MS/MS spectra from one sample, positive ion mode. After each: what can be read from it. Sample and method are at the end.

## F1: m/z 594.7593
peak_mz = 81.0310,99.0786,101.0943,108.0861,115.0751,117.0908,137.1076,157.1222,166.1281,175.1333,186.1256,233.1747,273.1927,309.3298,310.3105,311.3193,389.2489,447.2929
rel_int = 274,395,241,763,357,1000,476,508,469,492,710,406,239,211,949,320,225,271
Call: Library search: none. No formula scored well. Small ions: 157.1222 C9H17O2+, 137.1076 C8H13N2+. RT 560 s.

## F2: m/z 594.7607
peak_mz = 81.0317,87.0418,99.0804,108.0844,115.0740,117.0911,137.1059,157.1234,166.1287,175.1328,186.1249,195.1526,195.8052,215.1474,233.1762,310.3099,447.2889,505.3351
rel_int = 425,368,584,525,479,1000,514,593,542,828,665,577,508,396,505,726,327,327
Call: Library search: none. No formula scored well. Small ions: 117.0911 C6H13O2+. RT 562 s.

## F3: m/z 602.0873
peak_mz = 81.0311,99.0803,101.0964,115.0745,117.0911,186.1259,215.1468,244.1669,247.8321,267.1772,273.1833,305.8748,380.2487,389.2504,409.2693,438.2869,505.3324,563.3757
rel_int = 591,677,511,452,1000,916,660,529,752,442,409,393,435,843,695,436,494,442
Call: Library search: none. No formula scored well. Small ions: 117.0911 C6H13O2+, 101.0964 C6H13O+. RT 562 s.

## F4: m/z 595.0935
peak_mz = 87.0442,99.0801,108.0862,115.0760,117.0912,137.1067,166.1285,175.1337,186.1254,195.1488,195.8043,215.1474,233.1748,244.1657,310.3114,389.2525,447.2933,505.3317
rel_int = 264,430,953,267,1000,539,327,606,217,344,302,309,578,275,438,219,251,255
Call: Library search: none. No formula scored well. Small ions: 137.1067 C8H13N2+, 117.0912 C6H13O2+, 115.0760 C6H11O2+, 87.0442 C4H7O2+. RT 563 s.

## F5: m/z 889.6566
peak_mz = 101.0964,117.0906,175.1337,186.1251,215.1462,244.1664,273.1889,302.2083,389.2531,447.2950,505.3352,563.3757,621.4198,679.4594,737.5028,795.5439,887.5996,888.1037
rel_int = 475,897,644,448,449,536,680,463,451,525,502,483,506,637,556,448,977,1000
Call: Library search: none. No formula scored well. Small ions: 101.0964 C6H13O+. RT 564 s.

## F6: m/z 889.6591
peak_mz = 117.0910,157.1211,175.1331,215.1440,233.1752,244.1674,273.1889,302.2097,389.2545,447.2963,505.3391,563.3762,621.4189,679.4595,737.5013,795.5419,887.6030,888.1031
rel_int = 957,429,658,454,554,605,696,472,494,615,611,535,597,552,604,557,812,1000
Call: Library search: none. No formula scored well. Small ions: 117.0910 C6H13O2+. RT 565 s.

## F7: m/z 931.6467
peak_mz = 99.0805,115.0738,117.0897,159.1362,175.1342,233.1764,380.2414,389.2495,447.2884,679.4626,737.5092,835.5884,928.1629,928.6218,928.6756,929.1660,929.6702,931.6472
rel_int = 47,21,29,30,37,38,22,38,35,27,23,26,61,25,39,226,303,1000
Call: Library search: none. No formula scored well. Small ions: 99.0805 C6H11O+. RT 568 s.

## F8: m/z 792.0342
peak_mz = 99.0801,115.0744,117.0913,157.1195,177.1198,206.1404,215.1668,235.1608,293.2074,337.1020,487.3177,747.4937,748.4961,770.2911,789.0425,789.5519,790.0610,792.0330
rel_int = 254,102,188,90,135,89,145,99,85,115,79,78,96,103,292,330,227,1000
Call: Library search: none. No formula scored well. Small ions: 117.0913 C6H13O2+. RT 569 s.

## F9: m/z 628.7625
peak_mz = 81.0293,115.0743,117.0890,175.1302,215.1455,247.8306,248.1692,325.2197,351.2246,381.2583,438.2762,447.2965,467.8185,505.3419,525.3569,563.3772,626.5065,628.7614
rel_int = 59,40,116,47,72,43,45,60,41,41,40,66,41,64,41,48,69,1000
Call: Likely inorganic or metal-containing ion. A better scan would help confirm this. RT 569 s.

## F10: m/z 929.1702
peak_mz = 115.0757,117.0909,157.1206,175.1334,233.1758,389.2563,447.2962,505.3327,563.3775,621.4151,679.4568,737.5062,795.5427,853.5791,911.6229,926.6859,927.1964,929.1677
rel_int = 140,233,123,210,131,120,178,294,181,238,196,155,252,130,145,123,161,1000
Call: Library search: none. No formula scored well. Small ions: 115.0757 C6H11O2+. RT 571 s.

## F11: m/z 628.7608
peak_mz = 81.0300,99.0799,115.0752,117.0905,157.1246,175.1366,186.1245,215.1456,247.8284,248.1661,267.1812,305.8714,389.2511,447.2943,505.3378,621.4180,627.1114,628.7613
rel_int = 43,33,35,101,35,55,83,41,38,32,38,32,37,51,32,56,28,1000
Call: Likely inorganic or metal-containing ion. A better scan would help confirm this. RT 571 s.

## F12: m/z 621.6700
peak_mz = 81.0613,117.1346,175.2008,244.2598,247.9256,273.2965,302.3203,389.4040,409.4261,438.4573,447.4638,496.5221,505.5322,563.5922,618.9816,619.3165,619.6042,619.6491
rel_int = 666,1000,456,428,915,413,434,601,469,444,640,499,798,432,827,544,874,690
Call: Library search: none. No formula scored well. RT 573 s.

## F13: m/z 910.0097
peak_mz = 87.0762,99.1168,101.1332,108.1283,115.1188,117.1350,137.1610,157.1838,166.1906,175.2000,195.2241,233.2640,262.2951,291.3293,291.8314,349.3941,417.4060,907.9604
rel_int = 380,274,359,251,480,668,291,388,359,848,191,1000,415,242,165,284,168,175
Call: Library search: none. No formula scored well. Small ions: 101.1332 C7H17+, 99.1168 C7H15+. RT 574 s.

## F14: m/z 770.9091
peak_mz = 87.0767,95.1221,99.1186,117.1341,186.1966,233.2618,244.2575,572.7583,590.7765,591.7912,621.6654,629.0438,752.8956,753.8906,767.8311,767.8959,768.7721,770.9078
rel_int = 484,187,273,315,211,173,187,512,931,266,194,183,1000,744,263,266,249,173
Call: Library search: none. No formula scored well. Neutral losses: H2O to 752.8956. RT 580 s.

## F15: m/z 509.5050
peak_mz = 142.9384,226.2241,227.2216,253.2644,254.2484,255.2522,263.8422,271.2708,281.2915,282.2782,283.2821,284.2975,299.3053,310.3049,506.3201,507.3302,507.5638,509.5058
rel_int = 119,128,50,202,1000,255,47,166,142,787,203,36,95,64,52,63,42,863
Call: Tentatively N-[2-(tetradecanoylamino)ethyl]hexadecanamide, CCCCCCCCCCCCCCCC(=O)NCCNC(=O)CCCCCCCCCCCCC or a related isomer (C32H64N2O2, [M+H]+). A better scan would help confirm this. RT 582 s.
Peaks:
- m/z 509.5058 precursor
- m/z 299.3053 C18H39N2O+
- m/z 282.2782 C18H36NO+
- m/z 254.2484 C16H32NO+
- m/z 253.2644 C16H33N2+
Structure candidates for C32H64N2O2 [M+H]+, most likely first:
- N-[2-(tetradecanoylamino)ethyl]hexadecanamide, CCCCCCCCCCCCCCCC(=O)NCCNC(=O)CCCCCCCCCCCCC (0.58)
- not listed (0.42)

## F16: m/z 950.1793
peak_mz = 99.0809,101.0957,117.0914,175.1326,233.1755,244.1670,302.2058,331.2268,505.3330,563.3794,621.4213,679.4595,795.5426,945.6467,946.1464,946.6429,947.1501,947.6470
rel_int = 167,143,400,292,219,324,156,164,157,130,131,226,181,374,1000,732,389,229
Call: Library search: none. No formula scored well. Small ions: 117.0914 C6H13O2+, 99.0809 C6H11O+. RT 586 s.

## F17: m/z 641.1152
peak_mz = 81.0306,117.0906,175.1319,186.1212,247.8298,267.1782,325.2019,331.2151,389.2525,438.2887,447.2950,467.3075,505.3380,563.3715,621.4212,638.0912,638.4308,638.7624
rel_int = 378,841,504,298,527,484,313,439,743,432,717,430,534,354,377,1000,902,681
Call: Best ion formula, uncertain: C30H25O16+. A better scan would help confirm this. Some main peaks are unassigned, so the spectrum may be mixed. RT 586 s.

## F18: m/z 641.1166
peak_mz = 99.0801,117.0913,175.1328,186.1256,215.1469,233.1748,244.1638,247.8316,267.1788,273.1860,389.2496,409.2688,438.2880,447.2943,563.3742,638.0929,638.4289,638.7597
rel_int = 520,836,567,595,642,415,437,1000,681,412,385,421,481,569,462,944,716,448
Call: Best ion formula, uncertain: C30H25O16+. A better scan would help confirm this. Some main peaks are unassigned, so the spectrum may be mixed. RT 587 s.

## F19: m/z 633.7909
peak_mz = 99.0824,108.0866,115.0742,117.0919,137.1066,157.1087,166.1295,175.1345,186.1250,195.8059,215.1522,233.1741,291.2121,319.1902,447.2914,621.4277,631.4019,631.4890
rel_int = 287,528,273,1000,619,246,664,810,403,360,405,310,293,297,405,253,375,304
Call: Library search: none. No formula scored well. Small ions: 137.1066 C8H13N2+. RT 588 s.

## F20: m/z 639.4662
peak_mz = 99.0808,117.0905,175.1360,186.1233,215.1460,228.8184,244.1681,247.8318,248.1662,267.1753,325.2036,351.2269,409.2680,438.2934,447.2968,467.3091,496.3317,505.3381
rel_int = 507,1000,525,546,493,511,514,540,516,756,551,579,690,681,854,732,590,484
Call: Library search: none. No formula scored well. Small ions: 99.0808 C6H11O+. RT 588 s.

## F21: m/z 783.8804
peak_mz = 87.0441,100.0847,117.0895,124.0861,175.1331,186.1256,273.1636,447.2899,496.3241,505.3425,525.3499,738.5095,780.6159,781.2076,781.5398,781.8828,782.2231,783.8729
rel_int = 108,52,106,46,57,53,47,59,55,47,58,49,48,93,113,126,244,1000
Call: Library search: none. No formula scored well. Small ions: 124.0861 C6H10N3+, 87.0441 C4H7O2+. RT 589 s.

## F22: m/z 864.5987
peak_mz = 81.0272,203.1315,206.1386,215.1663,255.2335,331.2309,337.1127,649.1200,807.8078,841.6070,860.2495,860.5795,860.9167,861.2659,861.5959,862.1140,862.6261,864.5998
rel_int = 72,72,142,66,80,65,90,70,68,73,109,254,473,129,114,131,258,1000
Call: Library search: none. No formula scored well. RT 591 s.

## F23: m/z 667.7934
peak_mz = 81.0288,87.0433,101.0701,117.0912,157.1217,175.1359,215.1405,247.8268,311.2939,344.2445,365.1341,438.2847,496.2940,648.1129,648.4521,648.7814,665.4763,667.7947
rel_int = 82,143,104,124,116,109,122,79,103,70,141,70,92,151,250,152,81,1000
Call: Likely inorganic or metal-containing ion. A better scan would help confirm this. RT 593 s.

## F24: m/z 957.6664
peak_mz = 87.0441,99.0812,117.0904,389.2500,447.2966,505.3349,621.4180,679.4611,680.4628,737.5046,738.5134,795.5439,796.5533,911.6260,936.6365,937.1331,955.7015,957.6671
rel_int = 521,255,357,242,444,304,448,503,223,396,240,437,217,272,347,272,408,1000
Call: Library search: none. No formula scored well. Neutral losses: C2H6O to 911.6260. Small ions: 99.0812 C6H11O+, 87.0441 C4H7O2+. RT 593 s.

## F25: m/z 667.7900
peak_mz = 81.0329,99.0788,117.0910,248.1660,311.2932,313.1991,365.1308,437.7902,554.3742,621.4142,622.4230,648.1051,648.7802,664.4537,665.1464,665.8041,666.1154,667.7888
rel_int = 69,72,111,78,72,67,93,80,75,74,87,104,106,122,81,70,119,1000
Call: Likely inorganic or metal-containing ion. A better scan would help confirm this. RT 593 s.

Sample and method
Organism: Homo sapiens
MS platform: maXis
Preparation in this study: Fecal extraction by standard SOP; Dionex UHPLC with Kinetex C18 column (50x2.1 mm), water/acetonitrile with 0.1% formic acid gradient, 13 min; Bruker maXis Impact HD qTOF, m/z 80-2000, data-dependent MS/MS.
Material: feces
Study: Danone fermentation study
Accession: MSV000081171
